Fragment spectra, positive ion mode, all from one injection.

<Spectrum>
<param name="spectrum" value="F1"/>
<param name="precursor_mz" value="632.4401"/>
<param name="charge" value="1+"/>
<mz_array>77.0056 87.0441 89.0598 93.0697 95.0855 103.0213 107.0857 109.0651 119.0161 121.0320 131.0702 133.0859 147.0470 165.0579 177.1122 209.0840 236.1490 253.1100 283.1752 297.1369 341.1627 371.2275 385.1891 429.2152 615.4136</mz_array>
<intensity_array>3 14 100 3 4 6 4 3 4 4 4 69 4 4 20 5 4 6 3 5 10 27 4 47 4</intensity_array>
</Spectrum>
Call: Low-mass fragments fit 89.0598 C4H9O2+, 87.0441 C4H7O2+. Commonly read as 89.0598 (polyethylene glycol unit), though other structures fit. No formula scored well. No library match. It comes off at 563 s.

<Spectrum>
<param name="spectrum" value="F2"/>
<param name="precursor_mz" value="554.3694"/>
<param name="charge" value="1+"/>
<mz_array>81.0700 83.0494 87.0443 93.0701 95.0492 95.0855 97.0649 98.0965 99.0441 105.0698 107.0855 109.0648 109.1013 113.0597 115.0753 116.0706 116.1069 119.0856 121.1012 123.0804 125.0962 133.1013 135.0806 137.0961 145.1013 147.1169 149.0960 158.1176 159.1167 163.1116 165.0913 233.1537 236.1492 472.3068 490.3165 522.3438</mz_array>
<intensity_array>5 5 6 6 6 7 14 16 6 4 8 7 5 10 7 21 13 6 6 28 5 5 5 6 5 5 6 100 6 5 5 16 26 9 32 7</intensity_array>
<annotation>"C6H9+" "C5H7O+" "C4H7O2+" "C7H9+" "C6H7O+" "C7H11+" "C6H9O+" "C6H12N+" "C5H7O2+" "C8H9+" "C8H11+" "C7H9O+" "C8H13+" "C6H9O2+" "C6H11O2+" "C5H10NO2+" "C6H14NO+" "C9H11+" "" "" "C8H13O+" "" "C9H11O+" "C9H13O+" "C11H13+" "C11H15+" "C10H13O+" "C8H16NO2+" "C12H15+" "C11H15O+" "C10H13O2+" "C15H21O2+" "C10H22NO5+" "C28H42NO5+ (loss of C2H10O3)" "C28H44NO6+ (loss of C2H8O2)" "C29H48NO7+ (loss of CH4O)"</annotation>
</Spectrum>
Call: C30H52NO8+; most likely C30H51NO8 as [M+H]+. No structure assigned. Class: Organooxygen compounds. Estimated probability 0.87. It comes off at 535 s.
Chance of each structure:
CCC1OC(=O)C(C)=CC(C)C(OC2OC(C)CC(N(C)C)C2O)C(C)(OC)CC(C)C(=O)C(C)=CC1(C)O as [M+H]+: 0.25
CCC1OC(=O)C(C)C(O)C(C)C(OC2OC(C)CC(N(C)C)C2O)C(C)(OC)CC(C)C(=O)C(C)=CC1(C)O as [M+H-H2O]+: 0.06
CCC1OC(=O)C(C)C(O)C(C)C(OC2OC(C)CC(N(C)C)C2O)C(C)(OC)CC(C)=C2OC1(C)C=C2C as [M+H]+: 0.06
CCC1OC(=O)C(C)C(=O)C(C)C(OC2OC(C)CC(N(C)C)C2O)C(C)(OC)CC(C)C(=O)C(C)=CC1C as [M+H]+ (in silico): 0.03
not listed: 0.60

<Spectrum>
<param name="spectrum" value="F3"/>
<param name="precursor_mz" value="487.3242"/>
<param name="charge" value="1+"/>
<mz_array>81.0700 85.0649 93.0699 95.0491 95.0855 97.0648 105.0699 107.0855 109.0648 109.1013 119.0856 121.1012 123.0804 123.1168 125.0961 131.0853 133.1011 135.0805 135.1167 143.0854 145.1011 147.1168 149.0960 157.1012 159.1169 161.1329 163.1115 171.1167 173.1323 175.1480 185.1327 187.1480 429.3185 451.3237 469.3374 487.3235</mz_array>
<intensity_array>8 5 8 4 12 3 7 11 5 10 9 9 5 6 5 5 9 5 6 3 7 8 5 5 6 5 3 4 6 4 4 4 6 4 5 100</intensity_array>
<annotation>"C6H9+" "C5H9O+" "C7H9+" "C6H7O+" "C7H11+" "C6H9O+" "C8H9+" "C8H11+" "C7H9O+" "C8H13+" "C9H11+" "" "" "C9H15+" "C8H13O+" "C10H11+" "" "C9H11O+" "C10H15+" "C11H11+" "C11H13+" "C11H15+" "C10H13O+" "C12H13+" "C12H15+" "C12H17+" "C11H15O+" "C13H15+" "C13H17+" "C13H19+" "C14H17+" "C14H19+" "C22H46NaO6+ (loss of C2H2O2)" "" "" "C24H48NaO8+ precursor"</annotation>
</Spectrum>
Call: Tentatively CCCCCCCCCCCC(=O)OCCOCCOCCOCCOCCOCCO or a related isomer (C24H48O8, [M+Na]+). This ion alone may not settle the call. Estimated probability 0.50. It comes off at 639 s.

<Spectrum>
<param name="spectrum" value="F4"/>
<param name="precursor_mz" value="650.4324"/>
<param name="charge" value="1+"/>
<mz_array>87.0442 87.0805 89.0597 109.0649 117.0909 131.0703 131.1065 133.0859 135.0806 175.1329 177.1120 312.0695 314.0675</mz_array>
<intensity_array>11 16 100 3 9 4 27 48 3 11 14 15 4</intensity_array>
<annotation>"C4H7O2+" "C5H11O+" "C4H9O2+" "" "C6H13O2+" "" "C7H15O2+" "" "" "C9H19O3+" "C8H17O4+" "" ""</annotation>
</Spectrum>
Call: C29H64NO14+; most likely C29H60O14 as [M+NH4]+. No structure assigned. Estimated probability 0.70. It comes off at 374 s.
Chance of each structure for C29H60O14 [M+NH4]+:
CCCOCCOCCOCCOCCOCCOCCOCCOCCOCCOCCOCCOCCOCCO (in silico): 0.09
CC(C)OCCOCCOCCOCCOCCOCCOCCOCCOCCOCCOCCOCCOCCO (in silico): 0.06
not listed: 0.85

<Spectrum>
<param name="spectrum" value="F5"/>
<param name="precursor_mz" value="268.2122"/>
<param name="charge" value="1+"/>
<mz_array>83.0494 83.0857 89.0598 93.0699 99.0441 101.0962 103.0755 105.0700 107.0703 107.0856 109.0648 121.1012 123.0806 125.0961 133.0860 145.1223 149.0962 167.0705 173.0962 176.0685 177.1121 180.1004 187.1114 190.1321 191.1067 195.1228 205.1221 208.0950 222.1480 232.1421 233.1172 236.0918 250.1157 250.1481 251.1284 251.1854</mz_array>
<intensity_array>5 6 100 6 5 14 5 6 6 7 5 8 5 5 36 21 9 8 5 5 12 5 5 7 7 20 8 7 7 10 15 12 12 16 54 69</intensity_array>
<annotation>"C5H7O+" "C6H11+" "C4H9O2+" "C7H9+" "C5H7O2+" "C6H13O+" "C5H11O2+" "C8H9+" "C4H11O3+" "C8H11+" "C7H9O+" "" "" "C8H13O+" "" "C8H17O2+" "" "" "" "" "" "" "" "" "" "C8H19O5+ (loss of C4H11N)" "" "" "" "" "" "" "" "" "" "C12H27O5+ (loss of NH3)"</annotation>
</Spectrum>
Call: [M+NH4]+ of C12H26O5; best candidate, uncertain: Tetraethyleneglycol monobutyl ether, CCCCOCCOCCOCCOCCO. Class: Organooxygen compounds. Estimated probability 0.67. It comes off at 340 s.
Chance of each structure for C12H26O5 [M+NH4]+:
Tetraethyleneglycol monobutyl ether, CCCCOCCOCCOCCOCCO: 0.67
not listed: 0.33

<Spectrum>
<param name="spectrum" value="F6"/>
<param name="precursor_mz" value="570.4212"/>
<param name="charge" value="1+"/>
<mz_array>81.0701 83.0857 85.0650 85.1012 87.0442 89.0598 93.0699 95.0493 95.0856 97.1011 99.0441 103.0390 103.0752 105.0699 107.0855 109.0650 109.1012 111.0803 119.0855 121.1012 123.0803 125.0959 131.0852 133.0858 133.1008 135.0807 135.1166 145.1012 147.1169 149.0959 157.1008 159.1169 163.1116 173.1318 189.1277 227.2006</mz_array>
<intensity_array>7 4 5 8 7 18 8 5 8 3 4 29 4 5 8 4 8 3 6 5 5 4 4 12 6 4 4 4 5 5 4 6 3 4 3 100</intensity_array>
<annotation>"C6H9+" "C6H11+" "C5H9O+" "C6H13+" "C4H7O2+" "C4H9O2+" "C7H9+" "C6H7O+" "C7H11+" "" "" "C4H7O3+" "" "C8H9+" "C8H11+" "C7H9O+" "C8H13+" "" "C9H11+" "" "" "" "" "" "" "" "" "C11H13+" "C11H15+" "C10H13O+" "" "C12H15+" "" "" "" "C14H27O2+"</annotation>
</Spectrum>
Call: Likely CCCCCCCCCCCC(=O)OCCOCCOCCOCCOCCOCCOCCOCCO or a close isomer (C28H56O10, [M+NH4]+). Estimated probability 0.71. It comes off at 638 s.
Chance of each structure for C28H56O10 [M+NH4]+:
CCCCCCCCCCCC(=O)OCCOCCOCCOCCOCCOCCOCCOCCO: 0.71
not listed: 0.29

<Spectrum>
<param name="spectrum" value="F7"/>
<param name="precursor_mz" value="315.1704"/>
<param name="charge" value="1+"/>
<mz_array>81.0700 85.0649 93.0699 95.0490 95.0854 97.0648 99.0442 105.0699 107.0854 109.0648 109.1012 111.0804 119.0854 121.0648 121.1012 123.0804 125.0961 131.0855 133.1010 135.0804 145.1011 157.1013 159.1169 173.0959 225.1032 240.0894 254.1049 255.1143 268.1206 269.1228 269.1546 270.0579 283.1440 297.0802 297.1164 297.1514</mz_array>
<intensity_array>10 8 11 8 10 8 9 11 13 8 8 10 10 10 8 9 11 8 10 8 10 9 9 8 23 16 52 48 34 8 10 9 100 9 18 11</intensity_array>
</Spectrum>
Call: Neutral losses: CH4O to 283.1440. Low-mass fragments fit 159.1169 C12H15+, 157.1013 C12H13+, 145.1011 C11H13+, 135.0804 C9H11O+, 131.0855 C10H11+, 125.0961 C8H13O+, 121.0648 C8H9O+, 119.0854 C9H11+, 111.0804 C7H11O+, 109.1012 C8H13+, 109.0648 C7H9O+, 107.0854 C8H11+, 105.0699 C8H9+, 99.0442 C5H7O2+, 97.0648 C6H9O+, 95.0854 C7H11+, 95.0490 C6H7O+, 93.0699 C7H9+, 85.0649 C5H9O+, 81.0700 C6H9+. No formula scored well. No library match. It comes off at 368 s.

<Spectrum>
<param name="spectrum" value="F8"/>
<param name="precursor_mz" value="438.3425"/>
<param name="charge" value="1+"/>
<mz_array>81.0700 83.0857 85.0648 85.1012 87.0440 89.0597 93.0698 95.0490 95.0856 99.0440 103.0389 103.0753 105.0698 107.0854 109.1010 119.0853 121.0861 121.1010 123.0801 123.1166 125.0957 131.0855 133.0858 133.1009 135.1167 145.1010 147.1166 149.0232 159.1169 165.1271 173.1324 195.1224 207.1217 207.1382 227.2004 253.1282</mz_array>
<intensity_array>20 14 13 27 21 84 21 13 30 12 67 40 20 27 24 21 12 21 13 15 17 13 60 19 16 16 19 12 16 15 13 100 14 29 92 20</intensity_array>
<annotation>"C6H9+" "C6H11+" "C5H9O+" "C6H13+" "C4H7O2+" "C4H9O2+" "C7H9+" "C6H7O+" "C7H11+" "C5H7O2+" "C4H7O3+" "C5H11O2+" "C8H9+" "C8H11+" "C8H13+" "C9H11+" "" "" "" "C9H15+" "C8H13O+" "C10H11+" "" "" "C10H15+" "C11H13+" "C11H15+" "" "C12H15+" "C11H17O+" "C13H17+" "C8H19O5+" "C9H19O5+" "C13H19O2+" "C14H27O2+" "C10H21O7+"</annotation>
</Spectrum>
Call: Tentatively CCCCCCCCCCCC(=O)OCCOCCOCCOCCOCCO or a related isomer (C22H44O7, [M+NH4]+). Estimated probability 0.50. It comes off at 640 s.
Chance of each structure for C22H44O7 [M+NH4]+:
CCCCCCCCCCCC(=O)OCCOCCOCCOCCOCCO: 0.44
not listed: 0.56

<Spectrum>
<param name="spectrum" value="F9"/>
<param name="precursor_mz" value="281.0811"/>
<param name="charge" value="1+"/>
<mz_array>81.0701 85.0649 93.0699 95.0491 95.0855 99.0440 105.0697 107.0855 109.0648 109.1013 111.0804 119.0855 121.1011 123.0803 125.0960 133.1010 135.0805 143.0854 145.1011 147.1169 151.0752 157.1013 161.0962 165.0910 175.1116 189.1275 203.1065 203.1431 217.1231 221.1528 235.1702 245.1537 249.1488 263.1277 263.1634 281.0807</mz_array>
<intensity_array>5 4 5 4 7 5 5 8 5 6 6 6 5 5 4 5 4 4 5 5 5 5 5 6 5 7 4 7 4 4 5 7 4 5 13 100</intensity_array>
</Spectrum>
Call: Tentative composition C17H13O4+. The call may need more than this one scan. It comes off at 481 s.

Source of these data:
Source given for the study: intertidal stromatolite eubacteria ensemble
Instrument: Q Exactive
Method: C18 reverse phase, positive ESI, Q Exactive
Site: S3
Material: pool water (dissolved organic matter)
Setting: stromatolite barrage pool
Data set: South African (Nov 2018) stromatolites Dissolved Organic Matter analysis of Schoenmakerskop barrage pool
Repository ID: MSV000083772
